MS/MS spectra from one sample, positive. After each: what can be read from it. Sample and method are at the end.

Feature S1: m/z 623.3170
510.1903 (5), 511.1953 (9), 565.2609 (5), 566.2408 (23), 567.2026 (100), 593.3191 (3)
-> Ion formula probably C33H51O7P2+. The selected precursor is its M+2 isotope peak. It comes off at 785 s.

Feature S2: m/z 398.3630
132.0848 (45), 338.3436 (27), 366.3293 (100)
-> Ion formula probably C24H48NO3+. Much of the strong signal is not assigned to this ion. It comes off at 791 s.

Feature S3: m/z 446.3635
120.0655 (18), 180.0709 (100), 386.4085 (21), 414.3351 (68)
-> C28H48NO3+; most likely C28H47NO3 as [M+H]+. No structure assigned. Much of the strong signal is not assigned to this ion. It comes off at 812 s.

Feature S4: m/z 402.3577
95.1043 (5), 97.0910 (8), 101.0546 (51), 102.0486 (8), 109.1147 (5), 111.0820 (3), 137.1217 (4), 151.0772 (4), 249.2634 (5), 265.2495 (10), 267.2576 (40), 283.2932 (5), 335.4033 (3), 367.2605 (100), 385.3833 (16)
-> Composition C23H48NO4+; not identified further. This scan alone may not settle the call. Much of the strong signal is not assigned to this ion. It comes off at 900 s.

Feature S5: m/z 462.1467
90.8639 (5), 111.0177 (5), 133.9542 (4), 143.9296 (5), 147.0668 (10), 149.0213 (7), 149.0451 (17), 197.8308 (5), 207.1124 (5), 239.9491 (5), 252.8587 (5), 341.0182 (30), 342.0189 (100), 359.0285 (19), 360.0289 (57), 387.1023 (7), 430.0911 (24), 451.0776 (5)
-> Small ions: 149.0451 C5H9O5+, 147.0668 C7H7N4+. It comes off at 987 s.

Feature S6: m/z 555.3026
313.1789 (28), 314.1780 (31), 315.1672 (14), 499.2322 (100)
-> Composition C36H44O3P+; not identified further. This scan alone may not settle the call. Much of the strong signal is not assigned to this ion. It comes off at 1001 s.

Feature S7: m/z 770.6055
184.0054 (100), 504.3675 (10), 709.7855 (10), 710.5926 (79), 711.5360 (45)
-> Ion formula probably C44H85NO7P+. It comes off at 1285 s.

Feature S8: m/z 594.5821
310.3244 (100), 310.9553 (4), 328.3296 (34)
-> Ion formula probably C38H76NO3+. (p = 0.50). It comes off at 1470 s.

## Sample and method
Source: Homo sapiens
Instrument: LTQ Velos ETD
Run details: material: cerebrospinal fluid; method: lipidomics LC-MS/MS positive mode; clinical group: reference population (no known metabolic disease)
Dataset: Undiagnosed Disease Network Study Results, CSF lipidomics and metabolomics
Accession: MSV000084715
